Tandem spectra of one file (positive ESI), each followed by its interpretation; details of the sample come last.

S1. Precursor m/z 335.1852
peak(81.0700, 48) C6H9+;
peak(90.9768, 37);
peak(95.0856, 35) C7H11+;
peak(119.0857, 32) C9H11+;
peak(121.1013, 31) C9H13+;
peak(123.0807, 30) C8H11O+;
peak(193.1589, 27) C13H21O+;
peak(210.0587, 28);
peak(319.2271, 100);
peak(335.1841, 40) C19H27O5+ (precursor)
Call: Best ion formula, uncertain: C19H27O5+. It comes off at 3.6 min.

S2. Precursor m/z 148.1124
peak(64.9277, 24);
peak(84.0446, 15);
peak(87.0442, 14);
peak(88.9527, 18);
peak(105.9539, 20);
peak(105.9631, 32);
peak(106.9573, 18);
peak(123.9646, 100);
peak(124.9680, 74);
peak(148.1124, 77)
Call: Best ion formula, uncertain: C10H14N+. Possibly formed in the source. Much of the strong signal is not assigned to this ion. It comes off at 3.6 min.

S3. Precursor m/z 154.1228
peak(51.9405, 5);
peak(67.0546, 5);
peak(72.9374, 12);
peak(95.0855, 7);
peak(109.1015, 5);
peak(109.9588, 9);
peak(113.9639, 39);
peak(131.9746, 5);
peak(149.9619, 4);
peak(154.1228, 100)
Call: The ion is C9H16NO+. Possibly formed in the source. It comes off at 3.6 min.

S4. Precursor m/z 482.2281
peak(164.9206, 13);
peak(271.1444, 14) C16H19N2O2+;
peak(299.1397, 13) C17H19N2O3+;
peak(330.1568, 22) C18H22N2O4+•;
peak(331.1653, 26) C18H23N2O4+;
peak(358.1523, 48) C19H22N2O5+•;
peak(359.1602, 100) C19H23N2O5+;
peak(360.1629, 16);
peak(464.1809, 15);
peak(482.2286, 17) C26H32N3O6+ (precursor)
Call: Likely formula C26H31N3O6 ([M+H]+, ion C26H32N3O6+). It comes off at 3.6 min.

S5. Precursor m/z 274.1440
peak(86.0965, 15) C5H12N+;
peak(112.0758, 10) C6H10NO+;
peak(123.0443, 11) C7H7O2+;
peak(144.0446, 12) C9H6NO+;
peak(147.0442, 9) C9H7O2+;
peak(152.1072, 8) C9H14NO+;
peak(161.0598, 8) C10H9O2+;
peak(189.0550, 84) C11H9O3+ loss of C5H11N;
peak(190.0584, 11);
peak(274.1438, 100) C16H20NO3+ (precursor)
Call: Tentatively O=C(C=CC=Cc1ccc(O)c(O)c1)N1CCCCC1 (C16H19NO3, [M+H]+). Likely class: Piperidines. It comes off at 3.7 min.
Structure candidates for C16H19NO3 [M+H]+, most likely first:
  O=C(C=CC=Cc1ccc(O)c(O)c1)N1CCCCC1 66%
  none of these 34%

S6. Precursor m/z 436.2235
peak(124.0759, 6) C7H10NO+;
peak(126.0917, 9) C7H12NO+;
peak(130.0655, 100) C9H8N+;
peak(131.0688, 10);
peak(138.0917, 4) C8H12NO+;
peak(164.0707, 59) C9H10NO2+;
peak(165.0740, 6);
peak(182.0815, 59) C9H12NO3+;
peak(183.0849, 5);
peak(307.1656, 3)
Call: Best ion formula, uncertain: C25H30N3O4+. It comes off at 3.7 min.

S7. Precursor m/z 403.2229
peak(124.0760, 4) C7H10NO+;
peak(176.1071, 8) C11H14NO+;
peak(180.1021, 26) C10H14NO2+;
peak(200.1074, 10) C13H14NO+;
peak(218.1177, 16) C13H16NO2+;
peak(236.1282, 26) C13H18NO3+;
peak(262.1072, 5) C14H16NO4+;
peak(278.1388, 100) C15H20NO4+;
peak(279.1421, 18);
peak(303.1706, 9) C17H23N2O3+
Call: Likely formula C22H30N2O5 ([M+H]+, ion C22H31N2O5+). This ion alone may not settle the call. It comes off at 3.6 min.

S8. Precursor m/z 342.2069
peak(87.0442, 9) C4H7O2+;
peak(89.0598, 11);
peak(91.0543, 9) C7H7+;
peak(95.0853, 10) C7H11+;
peak(133.0864, 10);
peak(196.1338, 10) C11H18NO2+;
peak(202.0840, 14);
peak(261.1862, 9) C17H25O2+ loss of C4H3NO;
peak(273.1359, 22) C16H19NO3+•;
peak(342.2065, 100) C21H28NO3+ (precursor)
Call: Best ion formula, uncertain: C21H28NO3+. It comes off at 3.6 min.

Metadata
Sample origin: Homo sapiens
Instrument: Q Exactive
Study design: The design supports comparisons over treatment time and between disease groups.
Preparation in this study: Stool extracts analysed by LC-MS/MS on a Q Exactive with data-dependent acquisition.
Time: week 6
Material: feces
Clinical group: Crohn's disease
Data set: Untargeted Metabolomics Samples UCSD
Keywords: untargeted metabolomics, LCMS
Repository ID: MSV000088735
